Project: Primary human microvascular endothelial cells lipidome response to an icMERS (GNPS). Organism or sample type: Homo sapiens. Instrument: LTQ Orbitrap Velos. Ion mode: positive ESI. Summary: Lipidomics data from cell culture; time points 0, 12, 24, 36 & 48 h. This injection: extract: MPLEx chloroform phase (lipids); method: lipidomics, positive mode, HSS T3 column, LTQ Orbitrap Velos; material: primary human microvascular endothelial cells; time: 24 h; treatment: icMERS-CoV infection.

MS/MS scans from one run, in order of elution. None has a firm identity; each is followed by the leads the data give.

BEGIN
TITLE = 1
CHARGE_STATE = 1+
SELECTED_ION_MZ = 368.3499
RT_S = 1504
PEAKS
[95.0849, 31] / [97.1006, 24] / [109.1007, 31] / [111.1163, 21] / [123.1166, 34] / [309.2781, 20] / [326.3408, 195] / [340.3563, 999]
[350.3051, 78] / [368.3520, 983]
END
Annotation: Tentative composition C23H46NO2+. (p = 0.81).
Assigned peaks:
m/z 326.3408 C21H44NO+
m/z 340.3563 C22H46NO+
m/z 368.3520 precursor

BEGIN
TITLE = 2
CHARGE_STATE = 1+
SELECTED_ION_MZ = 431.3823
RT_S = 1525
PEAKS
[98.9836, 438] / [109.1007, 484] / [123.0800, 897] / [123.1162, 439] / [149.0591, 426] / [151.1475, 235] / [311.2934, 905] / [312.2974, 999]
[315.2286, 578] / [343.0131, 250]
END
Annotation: Fragments with one fitting formula: 151.1475 C11H19+, 123.1162 C9H15+, 123.0800 C8H11O+, 109.1007 C8H13+. No confident formula. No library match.

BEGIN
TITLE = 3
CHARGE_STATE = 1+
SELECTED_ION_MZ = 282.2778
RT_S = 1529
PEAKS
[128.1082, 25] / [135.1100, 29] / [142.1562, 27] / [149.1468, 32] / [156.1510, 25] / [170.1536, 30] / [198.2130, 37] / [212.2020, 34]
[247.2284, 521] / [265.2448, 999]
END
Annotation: Ion formula C18H36NO+; adduct and structure open. This scan alone may not settle the call. Much of the strong signal is not assigned to this ion.

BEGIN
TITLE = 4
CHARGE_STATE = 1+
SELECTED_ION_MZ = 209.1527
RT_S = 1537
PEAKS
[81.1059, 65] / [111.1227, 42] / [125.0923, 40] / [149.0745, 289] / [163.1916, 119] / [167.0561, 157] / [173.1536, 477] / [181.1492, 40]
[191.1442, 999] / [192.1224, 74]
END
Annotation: Tentative composition C13H21O2+.

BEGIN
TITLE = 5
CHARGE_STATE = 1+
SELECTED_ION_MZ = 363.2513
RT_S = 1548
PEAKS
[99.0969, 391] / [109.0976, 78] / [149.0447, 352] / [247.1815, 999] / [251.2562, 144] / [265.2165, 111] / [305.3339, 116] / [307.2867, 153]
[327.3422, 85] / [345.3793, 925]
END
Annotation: Tentative composition C22H35O4+. Much of the strong signal is not assigned to this ion.

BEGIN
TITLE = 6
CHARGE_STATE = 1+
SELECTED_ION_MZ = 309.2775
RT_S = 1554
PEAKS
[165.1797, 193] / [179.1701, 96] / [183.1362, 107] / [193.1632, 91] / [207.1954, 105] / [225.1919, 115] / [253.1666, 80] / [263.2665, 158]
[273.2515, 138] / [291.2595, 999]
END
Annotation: Tentative composition C20H37O2+. Much of the strong signal is not assigned to this ion.

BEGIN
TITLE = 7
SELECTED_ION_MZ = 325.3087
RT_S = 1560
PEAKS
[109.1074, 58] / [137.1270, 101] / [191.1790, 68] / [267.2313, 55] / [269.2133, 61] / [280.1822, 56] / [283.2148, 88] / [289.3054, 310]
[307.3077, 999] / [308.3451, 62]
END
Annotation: Ion formula C21H41O2+; adduct and structure open. This scan alone may not settle the call. Much of the strong signal is not assigned to this ion.

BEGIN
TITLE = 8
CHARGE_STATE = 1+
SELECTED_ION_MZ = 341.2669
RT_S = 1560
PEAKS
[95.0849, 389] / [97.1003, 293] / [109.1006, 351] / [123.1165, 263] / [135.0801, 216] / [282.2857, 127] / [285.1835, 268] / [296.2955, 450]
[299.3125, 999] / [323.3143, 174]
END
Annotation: Tentative composition C20H37O4+. Another ion of the same compound would help confirm this.

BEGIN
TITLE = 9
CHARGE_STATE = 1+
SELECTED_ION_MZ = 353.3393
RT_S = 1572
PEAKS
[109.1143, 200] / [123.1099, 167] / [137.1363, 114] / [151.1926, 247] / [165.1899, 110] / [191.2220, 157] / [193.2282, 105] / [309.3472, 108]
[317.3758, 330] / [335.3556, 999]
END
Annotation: Ion formula C23H45O2+; adduct and structure open. This scan alone may not settle the call. Much of the strong signal is not assigned to this ion.

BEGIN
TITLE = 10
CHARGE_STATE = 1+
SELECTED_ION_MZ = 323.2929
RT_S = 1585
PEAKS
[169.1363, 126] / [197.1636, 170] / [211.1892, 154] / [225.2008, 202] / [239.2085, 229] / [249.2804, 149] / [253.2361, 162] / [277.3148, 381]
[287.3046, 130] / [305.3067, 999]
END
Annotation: Ion formula C21H39O2+; adduct and structure open. This scan alone may not settle the call. Much of the strong signal is not assigned to this ion.

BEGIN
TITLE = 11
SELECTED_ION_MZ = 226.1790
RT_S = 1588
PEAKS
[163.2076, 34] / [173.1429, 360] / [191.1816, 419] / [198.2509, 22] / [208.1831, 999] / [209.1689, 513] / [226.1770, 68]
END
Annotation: Ion formula C13H24NO2+; adduct and structure open. This scan alone may not settle the call. Much of the strong signal is not assigned to this ion.

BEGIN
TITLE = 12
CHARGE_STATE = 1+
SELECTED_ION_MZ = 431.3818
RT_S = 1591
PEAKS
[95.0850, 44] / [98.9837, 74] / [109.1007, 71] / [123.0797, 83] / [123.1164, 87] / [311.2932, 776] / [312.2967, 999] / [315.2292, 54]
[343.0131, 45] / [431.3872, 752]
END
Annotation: Fragments with one fitting formula: 123.1164 C9H15+, 123.0797 C8H11O+, 109.1007 C8H13+. No confident formula. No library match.

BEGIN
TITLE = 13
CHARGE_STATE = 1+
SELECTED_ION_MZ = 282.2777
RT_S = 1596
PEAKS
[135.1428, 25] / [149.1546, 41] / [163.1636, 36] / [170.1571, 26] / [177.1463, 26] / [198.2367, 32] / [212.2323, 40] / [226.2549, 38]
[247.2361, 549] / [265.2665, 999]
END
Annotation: Ion formula C18H36NO+; adduct and structure open. This scan alone may not settle the call. Much of the strong signal is not assigned to this ion.

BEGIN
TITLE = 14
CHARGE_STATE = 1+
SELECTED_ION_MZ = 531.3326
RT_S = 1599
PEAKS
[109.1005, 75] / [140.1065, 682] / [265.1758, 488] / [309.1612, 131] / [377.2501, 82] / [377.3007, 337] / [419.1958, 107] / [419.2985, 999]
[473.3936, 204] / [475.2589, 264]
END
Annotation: Fragments with one fitting formula: 140.1065 C8H14NO+, 109.1005 C8H13+. No confident formula. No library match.

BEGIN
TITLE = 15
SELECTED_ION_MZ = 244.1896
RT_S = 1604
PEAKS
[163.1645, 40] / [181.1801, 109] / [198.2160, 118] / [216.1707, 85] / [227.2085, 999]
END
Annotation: Ion formula C13H26NO3+; adduct and structure open. This scan alone may not settle the call. Much of the strong signal is not assigned to this ion.

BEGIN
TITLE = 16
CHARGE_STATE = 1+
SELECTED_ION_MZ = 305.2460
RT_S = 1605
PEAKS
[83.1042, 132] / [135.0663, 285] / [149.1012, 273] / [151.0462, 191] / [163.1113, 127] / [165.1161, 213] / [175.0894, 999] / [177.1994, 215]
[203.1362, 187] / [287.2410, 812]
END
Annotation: Fragments with one fitting formula: 163.1113 C11H15O+, 135.0663 C6H7N4+. No confident formula. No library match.

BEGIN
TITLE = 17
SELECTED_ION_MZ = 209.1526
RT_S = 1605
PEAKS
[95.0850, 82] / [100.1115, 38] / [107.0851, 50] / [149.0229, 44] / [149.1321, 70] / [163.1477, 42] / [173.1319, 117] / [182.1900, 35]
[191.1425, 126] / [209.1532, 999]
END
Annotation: C13H21O2+; most likely C13H20O2 as [M+H]+. No structure assigned. (p = 0.75).
Assigned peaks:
m/z 95.0850 C7H11+
m/z 107.0851 C8H11+
m/z 149.1321 C11H17+
m/z 163.1477 C12H19+
m/z 173.1319 C13H17+
m/z 191.1425 C13H19O+
m/z 209.1532 precursor

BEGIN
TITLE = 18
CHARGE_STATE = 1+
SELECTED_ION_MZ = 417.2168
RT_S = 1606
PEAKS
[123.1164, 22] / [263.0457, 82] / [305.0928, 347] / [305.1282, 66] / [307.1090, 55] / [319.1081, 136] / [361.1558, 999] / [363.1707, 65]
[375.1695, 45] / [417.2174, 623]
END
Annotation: Losses from the precursor: C4H8 to 361.1558. Formula candidates: C24H34O4P+ 0.83; C25H34ClO3+ 0.09. The first would be C24H33O4P as [M+H]+. If C24H34O4P+: main product ions: 375.1695 C21H28O4P+, 363.1707 C20H28O4P+, 361.1558 C20H26O4P+, 319.1081 C17H20O4P+, 307.1090 C16H20O4P+, 305.1282 C17H22O3P+, 305.0928 C16H18O4P+, 263.0457 C13H12O4P+. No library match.

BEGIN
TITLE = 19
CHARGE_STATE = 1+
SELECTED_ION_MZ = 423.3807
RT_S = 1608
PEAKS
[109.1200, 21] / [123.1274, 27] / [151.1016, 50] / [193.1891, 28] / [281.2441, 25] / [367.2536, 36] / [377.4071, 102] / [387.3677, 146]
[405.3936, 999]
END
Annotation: Ion formula C27H51O3+; adduct and structure open. This scan alone may not settle the call. Much of the strong signal is not assigned to this ion.

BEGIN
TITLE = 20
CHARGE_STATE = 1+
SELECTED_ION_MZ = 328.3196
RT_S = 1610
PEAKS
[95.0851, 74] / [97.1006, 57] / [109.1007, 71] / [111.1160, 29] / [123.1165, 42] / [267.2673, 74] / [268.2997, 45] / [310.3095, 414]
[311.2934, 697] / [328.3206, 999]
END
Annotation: [M+H]+ of C20H41NO2; a weak lead is NAE 18:0, CCCCCCCCCCCCCCCCCC(=O)NCCO or something close to it. (p = 0.70).
Candidates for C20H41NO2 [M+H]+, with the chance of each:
0.70 NAE 18:0, CCCCCCCCCCCCCCCCCC(=O)NCCO
0.30 something else
Assigned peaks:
m/z 95.0851 C7H11+
m/z 97.1006 C7H13+
m/z 109.1007 C8H13+
m/z 111.1160 C8H15+
m/z 123.1165 C9H15+
m/z 267.2673 C18H35O+
m/z 268.2997 C18H38N+
m/z 310.3095 C20H40NO+
m/z 311.2934 C20H39O2+
m/z 328.3206 precursor

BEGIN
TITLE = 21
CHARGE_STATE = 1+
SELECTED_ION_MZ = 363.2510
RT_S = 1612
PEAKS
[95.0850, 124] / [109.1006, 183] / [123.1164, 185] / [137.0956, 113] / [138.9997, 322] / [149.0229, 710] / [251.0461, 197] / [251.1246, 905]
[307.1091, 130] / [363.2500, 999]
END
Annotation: Fragments with one fitting formula: 137.0956 C9H13O+, 123.1164 C9H15+, 109.1006 C8H13+, 95.0850 C7H11+. No confident formula. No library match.

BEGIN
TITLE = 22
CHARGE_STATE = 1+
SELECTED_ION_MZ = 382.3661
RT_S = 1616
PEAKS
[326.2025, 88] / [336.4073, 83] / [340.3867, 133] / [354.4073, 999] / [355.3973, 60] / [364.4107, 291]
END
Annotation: Tentative composition C24H48NO2+.

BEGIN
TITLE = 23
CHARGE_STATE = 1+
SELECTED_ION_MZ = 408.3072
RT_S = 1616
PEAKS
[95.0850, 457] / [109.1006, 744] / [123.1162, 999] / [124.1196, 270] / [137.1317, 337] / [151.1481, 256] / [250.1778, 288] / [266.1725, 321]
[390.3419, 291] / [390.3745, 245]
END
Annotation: Fragments with one fitting formula: 151.1481 C11H19+, 137.1317 C10H17+, 123.1162 C9H15+, 109.1006 C8H13+, 95.0850 C7H11+. No confident formula. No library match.

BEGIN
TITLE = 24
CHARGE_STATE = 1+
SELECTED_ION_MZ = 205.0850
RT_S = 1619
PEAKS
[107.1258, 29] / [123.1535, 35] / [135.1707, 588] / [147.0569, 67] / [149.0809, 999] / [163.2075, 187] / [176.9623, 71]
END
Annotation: Tentative composition C12H13O3+. This scan alone may not settle the call. Much of the strong signal is not assigned to this ion.

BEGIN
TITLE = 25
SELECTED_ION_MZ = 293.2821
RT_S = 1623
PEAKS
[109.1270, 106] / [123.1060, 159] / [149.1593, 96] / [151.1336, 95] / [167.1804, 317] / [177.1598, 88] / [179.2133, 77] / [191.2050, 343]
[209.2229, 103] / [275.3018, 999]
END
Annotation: Ion formula C20H37O+; adduct and structure open. This scan alone may not settle the call. Much of the strong signal is not assigned to this ion.

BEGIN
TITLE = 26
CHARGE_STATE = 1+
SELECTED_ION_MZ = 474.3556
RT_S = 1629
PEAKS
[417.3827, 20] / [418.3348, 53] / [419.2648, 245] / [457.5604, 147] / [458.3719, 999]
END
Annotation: Tentative composition C29H48NO4+. This scan alone may not settle the call. Much of the strong signal is not assigned to this ion.

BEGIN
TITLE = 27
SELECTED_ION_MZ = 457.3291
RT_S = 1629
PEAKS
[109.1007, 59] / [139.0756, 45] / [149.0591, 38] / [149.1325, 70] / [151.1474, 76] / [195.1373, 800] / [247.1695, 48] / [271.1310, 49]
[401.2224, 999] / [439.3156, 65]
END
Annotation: Tentative composition C29H45O4+. This scan alone may not settle the call.

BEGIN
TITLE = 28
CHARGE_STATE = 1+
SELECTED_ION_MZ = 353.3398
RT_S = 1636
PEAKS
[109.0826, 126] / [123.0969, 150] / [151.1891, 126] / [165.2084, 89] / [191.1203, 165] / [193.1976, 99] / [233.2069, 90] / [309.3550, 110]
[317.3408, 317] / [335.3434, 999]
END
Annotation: Ion formula C23H45O2+; adduct and structure open. This scan alone may not settle the call. Much of the strong signal is not assigned to this ion.

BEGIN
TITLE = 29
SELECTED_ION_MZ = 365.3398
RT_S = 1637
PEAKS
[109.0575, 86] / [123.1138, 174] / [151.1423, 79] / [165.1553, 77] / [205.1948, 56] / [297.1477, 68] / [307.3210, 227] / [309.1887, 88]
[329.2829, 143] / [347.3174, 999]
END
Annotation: Ion formula C24H45O2+; adduct and structure open. This scan alone may not settle the call. Much of the strong signal is not assigned to this ion.

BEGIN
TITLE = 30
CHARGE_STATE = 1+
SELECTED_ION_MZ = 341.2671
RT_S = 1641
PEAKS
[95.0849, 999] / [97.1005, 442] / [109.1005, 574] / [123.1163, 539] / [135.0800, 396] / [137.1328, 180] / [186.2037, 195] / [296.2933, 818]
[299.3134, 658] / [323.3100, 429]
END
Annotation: [M+H]+ of C20H36O4; best candidate, uncertain: Bis(2-ethylhexyl), CCCCC(CC)COC(=O)C=CC(=O)OCC(CC)CCCC. Another ion of the same compound would help confirm this. (p = 0.58).
Assigned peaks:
m/z 95.0849 C7H11+
m/z 97.1005 C7H13+
m/z 109.1005 C8H13+
m/z 123.1163 C9H15+
m/z 135.0800 C9H11O+
m/z 137.1328 C10H17+
